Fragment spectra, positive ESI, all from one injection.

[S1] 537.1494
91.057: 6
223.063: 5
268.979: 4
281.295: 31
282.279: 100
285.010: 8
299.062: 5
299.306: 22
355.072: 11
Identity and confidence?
Likely siloxane background ion. Estimated probability 0.95. tR 677 s.

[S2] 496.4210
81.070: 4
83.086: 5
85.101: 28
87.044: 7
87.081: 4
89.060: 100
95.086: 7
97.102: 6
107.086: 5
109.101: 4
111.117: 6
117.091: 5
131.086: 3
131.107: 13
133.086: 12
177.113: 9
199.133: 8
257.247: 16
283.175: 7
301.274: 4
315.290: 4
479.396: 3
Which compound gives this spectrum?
Tentatively 3,6,9,12,15,18-Hexaoxadotriacontan-1-ol, CCCCCCCCCCCCCCOCCOCCOCCOCCOCCOCCO or a related isomer (C26H54O7, [M+NH4]+). Estimated probability 0.53. tR 678 s.
Fragment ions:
  283.175: C12H27O7+
  257.247: C16H33O2+
  199.133: C11H19O3+
  131.107: C7H15O2+
  117.091: C6H13O2+
  111.117: C8H15+
  109.101: C8H13+
  107.086: C8H11+
  97.102: C7H13+
  95.086: C7H11+
  87.044: C4H7O2+
  85.101: C6H13+
  83.086: C6H11+
  81.070: C6H9+
Ranked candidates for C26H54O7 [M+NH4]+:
  3,6,9,12,15,18-Hexaoxadotriacontan-1-ol, CCCCCCCCCCCCCCOCCOCCOCCOCCOCCOCCO 0.29
  CCCCCCCCCCCCOCCOCCOCCOCCOCC(C)OCC(C)O (in silico) 0.04
  not listed 0.67

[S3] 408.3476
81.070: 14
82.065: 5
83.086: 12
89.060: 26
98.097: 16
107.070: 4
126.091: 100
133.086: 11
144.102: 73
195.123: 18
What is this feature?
Ion C25H46NO3+, likely [M+H]+ of C25H45NO3; structure open. This scan alone may not settle the call. Estimated probability 0.74. tR 679 s.
Fragment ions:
  144.102: C7H14NO2+
  126.091: C7H12NO+
  98.097: C6H12N+
  83.086: C6H11+
  82.065: C5H8N+
  81.070: C6H9+

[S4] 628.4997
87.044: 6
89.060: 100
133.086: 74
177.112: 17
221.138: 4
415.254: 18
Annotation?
Tentatively CCCCCCCCCCCCCCOCCOCCOCCOCCOCCOCCOCCOCCOCCO or a related isomer (C32H66O10, [M+NH4]+). Estimated probability 0.65. tR 680 s.
Fragment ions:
  415.254: C18H39O10+
  221.138: C10H21O5+
  177.112: C8H17O4+
  133.086: C6H13O3+
  89.060: C4H9O2+
  87.044: C4H7O2+
Ranked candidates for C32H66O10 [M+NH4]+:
  CCCCCCCCCCCCCCOCCOCCOCCOCCOCCOCCOCCOCCOCCO 0.65
  not listed 0.35

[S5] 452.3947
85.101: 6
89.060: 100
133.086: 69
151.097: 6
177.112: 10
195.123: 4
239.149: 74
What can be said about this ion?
Likely CCCCCCCCCCCCCCOCCOCCOCCOCCOCCO or a close isomer (C24H50O6, [M+NH4]+). Estimated probability 0.75. tR 680 s.
Fragment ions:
  239.149: C10H23O6+
  195.123: C8H19O5+
  151.097: C6H15O4+
  85.101: C6H13+
Ranked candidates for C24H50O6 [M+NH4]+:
  CCCCCCCCCCCCCCOCCOCCOCCOCCOCCO 0.75
  not listed 0.25

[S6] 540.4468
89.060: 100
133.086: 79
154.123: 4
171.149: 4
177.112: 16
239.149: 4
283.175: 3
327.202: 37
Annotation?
Tentatively CCCCCCCCCCCCCCOCCOCCOCCOCCOCCOCCOCCO or a related isomer (C28H58O8, [M+NH4]+). Estimated probability 0.60. tR 680 s.
Fragment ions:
  327.202: C14H31O8+
Ranked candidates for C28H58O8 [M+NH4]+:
  CCCCCCCCCCCCCCOCCOCCOCCOCCOCCOCCOCCO 0.60
  not listed 0.40

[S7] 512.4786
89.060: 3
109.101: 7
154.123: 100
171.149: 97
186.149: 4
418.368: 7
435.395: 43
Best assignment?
Formula candidates: C30H62N3O3+ 0.80. Top candidate: [M+H]+ of C30H61N3O3. If C30H62N3O3+: fragments: 435.395 C27H51N2O2+, 186.149 C10H20NO2+, 171.149 C9H19N2O+, 154.123 C9H16NO+, 109.101 C8H13+. tR 681 s.

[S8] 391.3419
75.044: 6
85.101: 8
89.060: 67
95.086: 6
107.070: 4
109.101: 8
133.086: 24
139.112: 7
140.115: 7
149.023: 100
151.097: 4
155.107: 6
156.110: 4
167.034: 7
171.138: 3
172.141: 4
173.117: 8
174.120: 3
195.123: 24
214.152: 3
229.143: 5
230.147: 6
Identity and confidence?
Ion formula C22H47O5+; adduct and structure open. Estimated probability 0.99. tR 682 s.
Fragment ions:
  195.123: C8H19O5+
  173.117: C9H17O3+
  155.107: C9H15O2+
  151.097: C6H15O4+
  139.112: C9H15O+
  109.101: C8H13+
  95.086: C7H11+
  85.101: C6H13+
  75.044: C3H7O2+

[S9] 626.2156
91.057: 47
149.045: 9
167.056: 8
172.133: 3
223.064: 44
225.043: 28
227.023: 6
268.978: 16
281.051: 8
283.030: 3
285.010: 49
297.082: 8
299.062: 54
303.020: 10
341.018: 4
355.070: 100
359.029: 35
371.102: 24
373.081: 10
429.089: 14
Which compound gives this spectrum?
Likely siloxane background ion. Estimated probability 0.95. tR 684 s.

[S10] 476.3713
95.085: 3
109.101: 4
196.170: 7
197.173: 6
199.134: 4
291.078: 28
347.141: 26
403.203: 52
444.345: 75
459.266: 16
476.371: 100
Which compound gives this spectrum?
Precursor loses CH4O to 444.345. By mass alone: 109.101 C8H13+. tR 684 s.

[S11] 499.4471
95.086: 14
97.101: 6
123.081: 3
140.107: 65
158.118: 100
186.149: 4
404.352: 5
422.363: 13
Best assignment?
Best ion formula, uncertain: C29H59N2O4+. Estimated probability 0.85. tR 685 s.
Fragment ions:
  422.363: C26H48NO3+ loss of C3H11NO
  404.352: C26H46NO2+ loss of C3H13NO2
  158.118: C8H16NO2+
  140.107: C8H14NO+
  97.101: C7H13+
  95.086: C7H11+

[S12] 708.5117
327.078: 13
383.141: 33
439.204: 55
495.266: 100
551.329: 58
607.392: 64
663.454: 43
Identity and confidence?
Formula candidates: C44H71NO4P+ 0.20. Precursor loses C2H7N to 663.454. tR 685 s.

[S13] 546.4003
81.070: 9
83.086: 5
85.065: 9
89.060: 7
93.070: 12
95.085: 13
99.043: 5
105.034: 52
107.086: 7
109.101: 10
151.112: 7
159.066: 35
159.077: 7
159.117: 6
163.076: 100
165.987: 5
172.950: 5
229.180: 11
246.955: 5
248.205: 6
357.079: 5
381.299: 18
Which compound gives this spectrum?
Best ion formula, uncertain: C29H56NO8+. Estimated probability 0.82. tR 685 s.
Fragment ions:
  381.299: C23H41O4+
  229.180: C13H25O3+
  163.076: C10H11O2+
  159.117: C12H15+
  159.066: C7H11O4+
  151.112: C10H15O+
  109.101: C8H13+
  107.086: C8H11+
  105.034: C7H5O+
  99.043: C5H7O2+
  95.085: C7H11+
  93.070: C7H9+
  85.065: C5H9O+
  83.086: C6H11+
  81.070: C6H9+

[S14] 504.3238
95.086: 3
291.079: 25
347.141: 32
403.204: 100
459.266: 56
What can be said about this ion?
Formula candidates: C29H47NO4P+ 0.32. Precursor loses C2H7N to 459.266. tR 686 s.

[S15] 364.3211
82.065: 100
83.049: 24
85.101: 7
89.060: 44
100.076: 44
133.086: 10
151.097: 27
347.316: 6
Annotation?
Ion formula C23H42NO2+; adduct and structure open. This scan alone may not settle the call. Estimated probability 0.97. tR 686 s.
Fragment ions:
  100.076: C5H10NO+
  85.101: C6H13+
  83.049: C5H7O+
  82.065: C5H8N+

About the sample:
Source given for the study: environmental samples
MS platform: Q Exactive
Study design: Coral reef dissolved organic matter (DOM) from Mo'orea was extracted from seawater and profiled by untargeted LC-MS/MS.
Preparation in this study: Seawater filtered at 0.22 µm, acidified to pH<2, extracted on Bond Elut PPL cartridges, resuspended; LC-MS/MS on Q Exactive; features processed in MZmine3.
Setting: coral reef, Mo'orea
Method: Q Exactive LC-MS/MS, PPL extract
Material: seawater DOM (PPL extract)
Study: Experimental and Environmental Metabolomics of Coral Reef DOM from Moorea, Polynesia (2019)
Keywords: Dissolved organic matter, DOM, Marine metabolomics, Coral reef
